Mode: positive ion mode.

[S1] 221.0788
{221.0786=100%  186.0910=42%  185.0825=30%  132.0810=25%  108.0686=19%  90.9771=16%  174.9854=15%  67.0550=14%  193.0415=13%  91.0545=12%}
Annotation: Fragments with one fitting formula: 91.0545 C7H7+, 67.0550 C5H7+. No confident formula. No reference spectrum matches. RT 125 s.

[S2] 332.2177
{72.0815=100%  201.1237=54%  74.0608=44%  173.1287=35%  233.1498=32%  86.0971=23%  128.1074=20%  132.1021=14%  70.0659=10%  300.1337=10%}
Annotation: Assigned ions: 201.1237 C9H17N2O3+, 72.0815 C4H10N+. C15H30N3O5+; most likely C15H29N3O5 as [M+H]+. No structure assigned. Confidence 0.96. RT 135 s.
Possible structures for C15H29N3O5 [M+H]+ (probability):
- 0.07 Leu-Thr-Val, CC(C)CC(N)C(=O)NC(C(=O)NC(C(=O)O)C(C)C)C(C)O
- 0.07 Val-Thr-Leu, CC(C)CC(NC(=O)C(NC(=O)C(N)C(C)C)C(C)O)C(=O)O
- 0.86 none of these

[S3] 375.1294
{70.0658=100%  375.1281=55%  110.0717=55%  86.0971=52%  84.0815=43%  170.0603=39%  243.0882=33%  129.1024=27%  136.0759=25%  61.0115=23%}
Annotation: Neutral losses: C5H8O4 to 243.0882. Fragments with one fitting formula: 110.0717 C5H8N3+, 86.0971 C5H12N+, 84.0815 C5H10N+, 70.0658 C4H8N+. Candidate ion formulas, none certain: C17H19N4O6+ (score 0.70, explains 95%). The first would be C17H18N4O6 as [M+H]+. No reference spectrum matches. RT 136 s.

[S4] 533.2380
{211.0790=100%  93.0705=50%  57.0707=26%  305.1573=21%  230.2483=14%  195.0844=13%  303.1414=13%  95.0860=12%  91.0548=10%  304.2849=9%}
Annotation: Fragments with one fitting formula: 95.0860 C7H11+, 93.0705 C7H9+, 91.0548 C7H7+, 57.0707 C4H9+. No confident formula. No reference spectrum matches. RT 165 s.

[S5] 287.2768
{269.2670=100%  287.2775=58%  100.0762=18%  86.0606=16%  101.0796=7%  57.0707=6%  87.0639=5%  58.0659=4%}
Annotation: Neutral losses: H2O to 269.2670. Tentative composition C17H36NO2+. What was isolated is the M+1 isotope of that ion. RT 167 s.

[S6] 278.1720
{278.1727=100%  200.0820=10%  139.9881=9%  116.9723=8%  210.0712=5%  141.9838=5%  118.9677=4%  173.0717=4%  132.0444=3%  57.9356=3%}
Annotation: Composition C14H25NNaO3+; not identified further. Another ion of the same compound would help confirm this. RT 172 s.

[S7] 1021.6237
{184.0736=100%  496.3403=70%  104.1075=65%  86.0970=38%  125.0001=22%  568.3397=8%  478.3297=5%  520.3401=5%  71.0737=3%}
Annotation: Fragments with one fitting formula: 104.1075 C5H14NO+, 86.0970 C5H12N+. No confident formula. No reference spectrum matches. RT 175 s.

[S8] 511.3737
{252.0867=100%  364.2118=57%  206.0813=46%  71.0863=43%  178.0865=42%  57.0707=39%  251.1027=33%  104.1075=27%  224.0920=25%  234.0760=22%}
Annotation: Fragments with one fitting formula: 104.1075 C5H14NO+, 71.0863 C5H11+, 57.0707 C4H9+. No confident formula. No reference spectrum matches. RT 186 s.

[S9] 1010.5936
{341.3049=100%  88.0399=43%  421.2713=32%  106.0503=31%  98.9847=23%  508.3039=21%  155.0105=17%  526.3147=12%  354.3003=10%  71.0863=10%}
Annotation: Fragments with one fitting formula: 106.0503 C3H8NO3+, 88.0399 C3H6NO2+, 71.0863 C5H11+. No confident formula. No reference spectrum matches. RT 193 s.

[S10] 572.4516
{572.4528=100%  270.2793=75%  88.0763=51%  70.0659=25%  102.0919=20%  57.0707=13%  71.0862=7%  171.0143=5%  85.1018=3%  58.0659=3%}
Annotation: Fragments with one fitting formula: 102.0919 C5H12NO+, 88.0763 C4H10NO+, 71.0862 C5H11+, 70.0659 C4H8N+, 57.0707 C4H9+. Candidate ion formulas, none certain: C32H62NO7+ (score 0.88, explains 95%). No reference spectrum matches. RT 208 s.

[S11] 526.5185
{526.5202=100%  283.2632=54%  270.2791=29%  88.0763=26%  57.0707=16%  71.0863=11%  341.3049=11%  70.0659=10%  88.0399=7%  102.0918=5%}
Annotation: Composition C33H68NO3+; not identified further. A better scan would help confirm this. Confidence 0.92. RT 225 s.

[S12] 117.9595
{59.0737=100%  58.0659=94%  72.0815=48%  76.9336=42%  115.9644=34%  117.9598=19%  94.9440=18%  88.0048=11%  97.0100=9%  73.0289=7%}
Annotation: No confident formula. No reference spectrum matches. RT 339 s.

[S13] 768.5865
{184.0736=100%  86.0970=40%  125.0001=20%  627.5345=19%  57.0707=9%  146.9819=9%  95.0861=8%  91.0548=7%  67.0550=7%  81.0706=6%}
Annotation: Tentative composition C44H83NO7P+. Likely class: Glycerophospholipids. Confidence 0.85. RT 340 s.

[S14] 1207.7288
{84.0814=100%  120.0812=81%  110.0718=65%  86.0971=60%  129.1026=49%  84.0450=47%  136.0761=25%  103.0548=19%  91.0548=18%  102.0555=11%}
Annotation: Fragments with one fitting formula: 120.0812 C8H10N+, 110.0718 C5H8N3+, 103.0548 C8H7+, 102.0555 C4H8NO2+, 91.0548 C7H7+, 86.0971 C5H12N+, 84.0814 C5H10N+, 84.0450 C4H6NO+. No confident formula. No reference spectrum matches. RT 359 s.

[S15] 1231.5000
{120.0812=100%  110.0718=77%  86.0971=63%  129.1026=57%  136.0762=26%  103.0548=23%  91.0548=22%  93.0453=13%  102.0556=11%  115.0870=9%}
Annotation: Fragments with one fitting formula: 120.0812 C8H10N+, 115.0870 C5H11N2O+, 110.0718 C5H8N3+, 103.0548 C8H7+, 102.0556 C4H8NO2+, 93.0453 C5H5N2+, 91.0548 C7H7+, 86.0971 C5H12N+. No confident formula. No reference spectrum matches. RT 360 s.

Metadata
Organism: Mus musculus
Acquired on: Q Exactive Plus
Study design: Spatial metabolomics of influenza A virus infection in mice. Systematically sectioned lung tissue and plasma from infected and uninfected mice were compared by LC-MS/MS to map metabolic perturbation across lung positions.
Health: influenza
Latitude and longitude as deposited: 35.19 N, 97.44 W
Method: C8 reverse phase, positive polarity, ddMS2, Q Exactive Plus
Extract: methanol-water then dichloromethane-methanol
Material: lung tissue
Treatment: influenza A virus infection
Title: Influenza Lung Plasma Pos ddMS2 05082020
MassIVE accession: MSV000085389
